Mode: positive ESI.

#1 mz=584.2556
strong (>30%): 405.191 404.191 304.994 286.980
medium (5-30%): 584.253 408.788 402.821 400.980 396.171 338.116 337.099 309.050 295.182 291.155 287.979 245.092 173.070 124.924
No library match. No formula scored well. Losses from the precursor: C6H12O6 to 404.191. It comes off at 315 s.

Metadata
Organism listed for the study: Porites
Mass spectrometer: maXis
Study design: Metabolomics of coral and algal interface samples, with Porites coral listed as the organism. Blanks and pooled QC runs are included.
Sample: method: maXis QTOF
Dataset: Coral Interface Metabolomics
MassIVE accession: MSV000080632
